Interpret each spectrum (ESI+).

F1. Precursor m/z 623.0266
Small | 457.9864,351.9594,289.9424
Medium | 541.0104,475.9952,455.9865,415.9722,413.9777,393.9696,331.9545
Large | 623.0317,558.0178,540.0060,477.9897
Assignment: Reads as inorganic or metal-containing ion. Elutes at 10.1 min.

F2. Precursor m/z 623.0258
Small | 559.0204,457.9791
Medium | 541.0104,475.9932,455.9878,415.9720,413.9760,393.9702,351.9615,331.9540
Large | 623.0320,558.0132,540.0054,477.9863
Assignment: Reads as inorganic or metal-containing ion. Elutes at 11.7 min.

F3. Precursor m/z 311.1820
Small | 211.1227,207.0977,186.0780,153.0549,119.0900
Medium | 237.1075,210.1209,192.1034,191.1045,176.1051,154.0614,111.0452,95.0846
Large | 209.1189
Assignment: Formula: undetermined. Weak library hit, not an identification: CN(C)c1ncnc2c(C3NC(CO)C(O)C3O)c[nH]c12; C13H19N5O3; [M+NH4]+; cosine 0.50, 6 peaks. Elutes at 10.6 min.

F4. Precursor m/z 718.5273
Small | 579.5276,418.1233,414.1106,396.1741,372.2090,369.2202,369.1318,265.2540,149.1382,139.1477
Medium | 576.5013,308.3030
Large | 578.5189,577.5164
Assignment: By mass alone: 149.1382 C5H17N4O+, 139.1477 C10H19+. Formula: undetermined. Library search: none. Elutes at 10.5 min.

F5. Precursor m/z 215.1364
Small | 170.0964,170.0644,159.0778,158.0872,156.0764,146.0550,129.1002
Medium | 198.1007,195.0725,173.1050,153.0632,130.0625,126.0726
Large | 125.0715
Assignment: Formula: undetermined. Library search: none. Elutes at 8.3 min.

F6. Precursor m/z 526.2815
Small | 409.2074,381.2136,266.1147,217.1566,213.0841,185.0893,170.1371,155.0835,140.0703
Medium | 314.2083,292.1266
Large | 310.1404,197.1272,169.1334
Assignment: Likely formula C24H39N5O8 ([M+H]+, ion C24H40N5O8+). Elutes at 9.1 min.
Peak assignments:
- m/z 140.0703 C7H10NO2+
- m/z 169.1334 C9H17N2O+
- m/z 197.1272 C10H17N2O2+
- m/z 213.0841 C4H13N4O6+
- m/z 310.1404 C14H20N3O5+
- m/z 409.2074 C19H29N4O6+
Chance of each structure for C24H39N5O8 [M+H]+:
- CC(C)C(NC(=O)C(NC(=O)C1CCCN1C(=O)C(NC(=O)C1CCC(=O)N1)C(C)O)C(C)C)C(=O)O (in silico): 15%
- none of these: 85%

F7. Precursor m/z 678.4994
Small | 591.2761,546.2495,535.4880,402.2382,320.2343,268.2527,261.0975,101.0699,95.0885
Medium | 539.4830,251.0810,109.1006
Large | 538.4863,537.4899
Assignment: A weak lead: PE 31:0, C36H72NO8P, [M+H]+. Elutes at 10.9 min.
Peak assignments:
- m/z 109.1006 C8H13+
- m/z 251.0810 C13H16O3P+
- m/z 535.4880 C31H68O4P+
- m/z 537.4899 C34H65O4+
- m/z 538.4863 C33H64NO4+

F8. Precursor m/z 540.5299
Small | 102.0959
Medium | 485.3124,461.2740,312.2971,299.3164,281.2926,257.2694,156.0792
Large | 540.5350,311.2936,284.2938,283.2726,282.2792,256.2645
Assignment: Tentative composition C34H70NO3+. This scan alone may not settle the call. Elutes at 11.6 min.
Peak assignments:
- m/z 256.2645 C16H34NO+
- m/z 282.2792 C18H36NO+
- m/z 284.2938 C18H38NO+
- m/z 311.2936 C20H39O2+
- m/z 540.5350 C34H70NO3+ (precursor)

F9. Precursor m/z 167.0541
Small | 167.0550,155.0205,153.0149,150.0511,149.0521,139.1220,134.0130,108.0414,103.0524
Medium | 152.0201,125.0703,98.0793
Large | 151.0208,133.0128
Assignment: Tentative composition C5H11O6+. This scan alone may not settle the call. Some main peaks are unassigned, so the spectrum may be mixed. Elutes at 9.5 min.

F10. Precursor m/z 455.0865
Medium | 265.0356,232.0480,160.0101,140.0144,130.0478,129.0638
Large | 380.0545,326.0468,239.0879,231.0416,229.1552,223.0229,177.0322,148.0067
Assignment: Losses from the precursor: C2H5NO2 to 380.0545, C5H7NO3 to 326.0468. Ranked ion formulas (unconfirmed): C17H19N4O9S+ 0.26. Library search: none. Elutes at 9.5 min.

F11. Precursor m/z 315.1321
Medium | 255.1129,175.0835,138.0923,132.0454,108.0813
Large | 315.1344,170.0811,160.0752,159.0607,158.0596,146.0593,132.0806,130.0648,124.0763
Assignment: Likely formula C17H18N2O4 ([M+H]+, ion C17H19N2O4+). Elutes at 10.8 min.
Peak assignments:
- m/z 108.0813 C7H10N+
- m/z 124.0763 C7H10NO+
- m/z 130.0648 C9H8N+
- m/z 132.0454 C8H6NO+
- m/z 132.0806 C9H10N+
- m/z 138.0923 C8H12NO+
- m/z 146.0593 C9H8NO+
- m/z 158.0596 C10H8NO+
- m/z 160.0752 C10H10NO+
- m/z 170.0811 C8H12NO3+
- m/z 255.1129 C15H15N2O2+ (loss of C2H4O2)
- m/z 315.1344 C17H19N2O4+ (precursor)

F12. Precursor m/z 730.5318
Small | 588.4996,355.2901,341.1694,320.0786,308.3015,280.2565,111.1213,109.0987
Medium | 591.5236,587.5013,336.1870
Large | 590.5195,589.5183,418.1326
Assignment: Tentative composition C40H77NO8P+. Elutes at 11.5 min.
Peak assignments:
- m/z 588.4996 C37H66NO4+
- m/z 589.5183 C38H69O4+

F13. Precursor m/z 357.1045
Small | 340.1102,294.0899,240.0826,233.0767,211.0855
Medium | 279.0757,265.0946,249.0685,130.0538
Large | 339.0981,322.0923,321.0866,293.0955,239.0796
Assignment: Ranked ion formulas (unconfirmed): C16H16F3N2O4+ 0.08. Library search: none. Elutes at 10.0 min.

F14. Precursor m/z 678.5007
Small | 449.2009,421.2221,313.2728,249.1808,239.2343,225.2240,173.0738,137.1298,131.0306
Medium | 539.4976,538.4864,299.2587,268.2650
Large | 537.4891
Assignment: Likely formula C36H72NO8P ([M+H]+, ion C36H73NO8P+). Class: Glycerophospholipids. Elutes at 11.2 min.
Peak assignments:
- m/z 225.2240 C15H29O+
- m/z 239.2343 C16H31O+
- m/z 268.2650 C17H34NO+
- m/z 299.2587 C18H35O3+
- m/z 313.2728 C19H37O3+
- m/z 537.4891 C34H65O4+
- m/z 538.4864 C33H64NO4+

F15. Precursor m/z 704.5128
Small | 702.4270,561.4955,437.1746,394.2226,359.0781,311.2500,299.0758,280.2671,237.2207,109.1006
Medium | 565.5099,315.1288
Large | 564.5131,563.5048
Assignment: Ranked ion formulas (unconfirmed): C41H70NO8+ 0.12. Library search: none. Elutes at 10.8 min.

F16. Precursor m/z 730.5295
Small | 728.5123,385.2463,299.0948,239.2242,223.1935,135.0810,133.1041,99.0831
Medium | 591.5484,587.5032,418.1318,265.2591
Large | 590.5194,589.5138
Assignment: Tentative composition C40H77NO8P+. Class: Glycerophospholipids. This scan alone may not settle the call. Elutes at 11.0 min.
Peak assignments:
- m/z 135.0810 C9H11O+
- m/z 587.5032 C38H67O4+

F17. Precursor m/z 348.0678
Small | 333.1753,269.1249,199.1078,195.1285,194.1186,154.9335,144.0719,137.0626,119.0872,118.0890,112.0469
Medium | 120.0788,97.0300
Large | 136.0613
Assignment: [M+H]+ of C10H14N5O7P; a weak lead is adenosine 5'-monophosphate, Nc1ncnc2c1ncn2C1OC(COP(=O)(O)O)C(O)C1O or something close to it. Class: Purine nucleotides. Elutes at 7.4 min.
Peak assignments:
- m/z 97.0300 C5H5O2+
Chance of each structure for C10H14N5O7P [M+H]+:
- adenosine 5'-monophosphate, Nc1ncnc2c1ncn2C1OC(COP(=O)(O)O)C(O)C1O: 35%
- 2'-Adenylic acid, Nc1ncnc2c1ncn2C1OC(CO)C(O)C1OP(=O)(O)O: 3%
- none of these: 62%

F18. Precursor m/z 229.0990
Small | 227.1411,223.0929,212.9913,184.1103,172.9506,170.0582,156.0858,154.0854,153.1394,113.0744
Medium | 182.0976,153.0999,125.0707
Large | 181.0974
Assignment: By mass alone: 153.1394 C9H17N2+. Ranked ion formulas (unconfirmed): C13H13N2O2+ 0.28. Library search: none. Elutes at 9.1 min.

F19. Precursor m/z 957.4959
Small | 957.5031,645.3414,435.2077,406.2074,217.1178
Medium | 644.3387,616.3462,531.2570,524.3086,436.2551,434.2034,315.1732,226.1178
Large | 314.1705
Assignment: Likely formula C45H68N10O13 ([M+H]+, ion C45H69N10O13+). Elutes at 9.0 min.

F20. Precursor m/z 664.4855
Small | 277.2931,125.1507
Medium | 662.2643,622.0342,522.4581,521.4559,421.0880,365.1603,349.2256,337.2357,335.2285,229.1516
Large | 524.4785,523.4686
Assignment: Tentative composition C35H71NO8P+. Elutes at 11.0 min.
Peak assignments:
- m/z 337.2357 C20H33O4+
- m/z 521.4559 C33H61O4+
- m/z 523.4686 C33H63O4+

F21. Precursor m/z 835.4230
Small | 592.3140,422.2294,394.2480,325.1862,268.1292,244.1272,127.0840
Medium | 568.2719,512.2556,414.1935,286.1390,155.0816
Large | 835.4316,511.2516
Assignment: Tentative composition C37H59N10O12+. This scan alone may not settle the call. Elutes at 8.4 min.
Peak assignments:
- m/z 155.0816 C7H11N2O2+
- m/z 835.4316 C37H59N10O12+ (precursor)

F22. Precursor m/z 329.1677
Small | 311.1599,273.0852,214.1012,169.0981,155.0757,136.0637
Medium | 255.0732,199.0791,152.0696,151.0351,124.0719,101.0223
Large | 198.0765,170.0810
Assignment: Formula: undetermined. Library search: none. Elutes at 9.5 min.

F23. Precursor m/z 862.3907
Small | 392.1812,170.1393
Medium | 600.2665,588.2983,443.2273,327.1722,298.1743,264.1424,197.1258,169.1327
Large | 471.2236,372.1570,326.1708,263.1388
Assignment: Likely formula C43H55N7O12 ([M+H]+, ion C43H56N7O12+). Elutes at 9.8 min.
Peak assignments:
- m/z 169.1327 C9H17N2O+
- m/z 170.1393 C7H16N5+
- m/z 197.1258 C5H17N4O4+
- m/z 263.1388 C14H19N2O3+

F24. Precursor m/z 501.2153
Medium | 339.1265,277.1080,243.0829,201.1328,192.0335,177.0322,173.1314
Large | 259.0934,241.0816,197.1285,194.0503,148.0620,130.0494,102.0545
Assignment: Likely formula C21H32N4O10 ([M+H]+, ion C21H33N4O10+). Class: Polypeptides. This scan alone may not settle the call. Elutes at 9.5 min.
Peak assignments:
- m/z 102.0545 C4H8NO2+
- m/z 130.0494 C5H8NO3+
- m/z 148.0620 C5H10NO4+
- m/z 173.1314 C13H17+
- m/z 197.1285 C10H17N2O2+
- m/z 201.1328 C8H17N4O2+
- m/z 241.0816 C10H13N2O5+
- m/z 259.0934 C10H15N2O6+
- m/z 277.1080 C15H17O5+
Chance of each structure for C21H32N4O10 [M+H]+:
- CC(C)CC(NC(=O)C1CCC(=O)N1)C(=O)NC(CCC(=O)O)C(=O)NC(CCC(=O)O)C(=O)O (in silico): 7%
- CCC(C)C(NC(=O)C1CCC(=O)N1)C(=O)NC(CCC(=O)O)C(=O)NC(CCC(=O)O)C(=O)O (in silico): 6%
- none of these: 87%

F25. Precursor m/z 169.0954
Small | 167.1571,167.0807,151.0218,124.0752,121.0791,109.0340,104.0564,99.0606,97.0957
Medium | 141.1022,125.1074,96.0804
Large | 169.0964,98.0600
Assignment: Likely formula C8H12N2O2 ([M+H]+, ion C8H13N2O2+). This scan alone may not settle the call. Elutes at 8.4 min.
Peak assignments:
- m/z 96.0804 C6H10N+ (loss of C2H3NO2)
- m/z 98.0600 C5H8NO+ (loss of C3H5NO)
- m/z 124.0752 C7H10NO+ (loss of CH3NO)
- m/z 125.1074 C7H13N2+ (loss of CO2)
- m/z 141.1022 C7H13N2O+ (loss of CO)
- m/z 169.0964 C8H13N2O2+ (precursor)
Chance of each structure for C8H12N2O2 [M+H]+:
- Cyclo(-Ala-Pro), CC1N=C(O)C2CCCN2C1=O: 25%
- CC1C(=O)NC(=O)C2CCCN12: 4%
- 4-(dimethylaminomethylidene)piperidine-2,3-dione, CN(C)C=C1CCNC(=O)C1=O: 3%
- none of these: 68%

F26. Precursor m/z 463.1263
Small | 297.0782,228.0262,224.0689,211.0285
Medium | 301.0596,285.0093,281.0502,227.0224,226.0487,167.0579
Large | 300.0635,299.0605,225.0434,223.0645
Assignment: Formula: undetermined. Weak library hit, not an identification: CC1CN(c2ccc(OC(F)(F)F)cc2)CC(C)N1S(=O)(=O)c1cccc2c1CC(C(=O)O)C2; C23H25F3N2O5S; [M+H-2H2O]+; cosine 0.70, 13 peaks. Elutes at 11.6 min.

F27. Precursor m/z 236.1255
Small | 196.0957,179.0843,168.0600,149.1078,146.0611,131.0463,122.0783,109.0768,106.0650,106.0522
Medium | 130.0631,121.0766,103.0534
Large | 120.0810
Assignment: Ranked ion formulas (unconfirmed): C13H18NO3+ 0.14. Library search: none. Elutes at 10.3 min.

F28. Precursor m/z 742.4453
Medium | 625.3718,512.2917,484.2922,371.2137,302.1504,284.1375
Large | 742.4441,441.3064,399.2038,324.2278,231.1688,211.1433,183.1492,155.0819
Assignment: [M+H]+ of C38H59N7O8; a weak lead is CCC(C)C(NC(=O)C1CCCN1C(=O)C(Cc1ccccc1)NC(=O)C1CCCN1C(=O)CN)C(=O)NC(CC(C)C)C(=O)NC(C(=O)O)C(C)C or something close to it. Class: Polypeptides. Elutes at 9.1 min.
Peak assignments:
- m/z 155.0819 C7H11N2O2+
- m/z 183.1492 C10H19N2O+
- m/z 211.1433 C11H19N2O2+
- m/z 231.1688 C11H23N2O3+
- m/z 742.4441 C38H60N7O8+ (precursor)
Chance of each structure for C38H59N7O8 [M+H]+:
- CCC(C)C(NC(=O)C(NC(=O)C1CCCN1C(=O)C(Cc1ccccc1)NC(=O)C1CCCN1C(=O)CN)C(C)CC)C(=O)NC(C(=O)O)C(C)C: 30%
- CCC(C)C(NC(=O)C1CCCN1C(=O)C(Cc1ccccc1)NC(=O)C1CCCN1C(=O)CN)C(=O)NC(CC(C)C)C(=O)NC(C(=O)O)C(C)C: 25%
- none of these: 45%

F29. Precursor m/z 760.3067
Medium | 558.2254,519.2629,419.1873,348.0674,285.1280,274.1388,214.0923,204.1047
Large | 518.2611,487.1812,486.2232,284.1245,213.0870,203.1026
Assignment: Tentative composition C34H46N7O13+. This scan alone may not settle the call. Elutes at 9.2 min.

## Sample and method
Study organism: Colostethus panamansis
MS platform: maXis
Sample metadata: setting: ventral skin; extract: ethyl acetate; medium: R2A broth
Project: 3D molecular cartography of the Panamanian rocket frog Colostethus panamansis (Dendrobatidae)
